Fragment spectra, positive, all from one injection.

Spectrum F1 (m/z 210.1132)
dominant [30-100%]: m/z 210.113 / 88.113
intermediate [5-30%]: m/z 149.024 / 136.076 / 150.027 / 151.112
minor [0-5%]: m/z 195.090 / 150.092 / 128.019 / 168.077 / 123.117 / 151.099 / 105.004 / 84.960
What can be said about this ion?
Tentative composition C11H16NO3+. tR 1.8 min.

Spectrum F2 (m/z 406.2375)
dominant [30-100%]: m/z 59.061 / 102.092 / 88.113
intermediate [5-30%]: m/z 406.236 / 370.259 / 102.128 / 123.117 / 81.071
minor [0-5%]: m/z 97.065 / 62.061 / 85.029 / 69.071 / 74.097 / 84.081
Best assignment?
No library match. Tentative formulas, best first: C18H36N3O5S+, score 0.13. Low-mass fragments fit 123.117 C9H15+, 102.128 C6H16N+, 88.113 C5H14N+, 81.071 C6H9+, 59.061 C2H7N2+. tR 1.8 min.

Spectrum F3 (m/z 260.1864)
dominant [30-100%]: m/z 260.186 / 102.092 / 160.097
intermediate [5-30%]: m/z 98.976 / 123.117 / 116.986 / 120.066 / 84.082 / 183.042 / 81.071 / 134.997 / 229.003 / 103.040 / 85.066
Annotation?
Tentative composition C13H26NO4+. Estimated probability 0.74. tR 1.9 min.
Peaks:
  260.186: C13H26NO4+ precursor
  160.097: C7H14NO3+ (C6H12O lost)
  123.117: C9H15+ (C4H11NO4 lost)
  120.066: C4H10NO3+ (C9H16O lost)
  103.040: C4H7O3+ (C9H19NO lost)
  102.092: C5H12NO+ (C8H14O3 lost)
  85.066: C5H9O+ (C8H17NO3 lost)
  84.082: C5H10N+ (C8H16O4 lost)
  81.071: C6H9+ (C7H17NO4 lost)

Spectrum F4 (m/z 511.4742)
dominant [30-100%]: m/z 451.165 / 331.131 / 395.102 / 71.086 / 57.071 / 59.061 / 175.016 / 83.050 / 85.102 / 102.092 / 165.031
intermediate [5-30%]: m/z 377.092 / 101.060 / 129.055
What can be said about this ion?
Tentative composition C32H63O4+. Some main peaks are unassigned, so the spectrum may be mixed. tR 1.9 min.

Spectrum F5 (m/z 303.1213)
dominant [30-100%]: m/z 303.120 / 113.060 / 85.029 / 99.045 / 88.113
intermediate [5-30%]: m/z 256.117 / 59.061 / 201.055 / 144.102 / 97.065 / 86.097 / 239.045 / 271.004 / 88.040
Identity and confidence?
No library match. No formula scored well. Low-mass fragments fit 88.113 C5H14N+, 88.040 C3H6NO2+, 86.097 C5H12N+, 85.029 C4H5O2+, 59.061 C2H7N2+. tR 1.9 min.

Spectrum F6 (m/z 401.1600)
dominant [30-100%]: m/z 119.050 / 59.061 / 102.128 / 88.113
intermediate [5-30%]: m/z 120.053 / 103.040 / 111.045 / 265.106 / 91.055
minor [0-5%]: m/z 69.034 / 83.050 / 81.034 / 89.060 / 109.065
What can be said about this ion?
Ion C22H25O7+, likely [M+H]+ of C22H24O7; structure open. Some main peaks are unassigned, so the spectrum may be mixed. tR 1.9 min.

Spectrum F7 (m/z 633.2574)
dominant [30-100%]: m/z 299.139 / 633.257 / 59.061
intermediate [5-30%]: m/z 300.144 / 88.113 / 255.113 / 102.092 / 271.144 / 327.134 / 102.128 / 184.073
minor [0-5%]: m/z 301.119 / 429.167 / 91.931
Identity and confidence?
Tentative composition C33H37N4O9+. This spectrum alone may not be enough to confirm it. Estimated probability 0.68. tR 1.9 min.
Peaks:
  633.257: C33H37N4O9+ precursor
  327.134: C18H19N2O4+
  301.119: C16H17N2O4+
  299.139: C17H19N2O3+
  271.144: C16H19N2O2+
  255.113: C15H15N2O2+
  102.128: C6H16N+
  102.092: C5H12NO+
  88.113: C5H14N+
  59.061: C2H7N2+

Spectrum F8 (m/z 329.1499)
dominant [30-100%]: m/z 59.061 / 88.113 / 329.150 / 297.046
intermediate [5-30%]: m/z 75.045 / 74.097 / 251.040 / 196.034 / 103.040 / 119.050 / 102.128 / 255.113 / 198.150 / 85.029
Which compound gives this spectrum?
Tentative composition C18H21N2O4+. This ion alone may not settle the call. Estimated probability 0.76. tR 1.9 min.
Peaks:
  329.150: C18H21N2O4+ precursor
  255.113: C15H15N2O2+ (C3H6O2 lost)
  119.050: C8H7O+
  103.040: C4H7O3+
  88.113: C5H14N+
  85.029: C4H5O2+
  75.045: C3H7O2+
  74.097: C4H12N+
  59.061: C2H7N2+

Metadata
Source: Homo sapiens
Instrument: Q-Exactive
Preparation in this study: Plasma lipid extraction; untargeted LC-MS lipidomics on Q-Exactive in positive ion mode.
Material: plasma
Clinical group: normal control
Method: positive mode LC-MS, Q-Exactive
Study: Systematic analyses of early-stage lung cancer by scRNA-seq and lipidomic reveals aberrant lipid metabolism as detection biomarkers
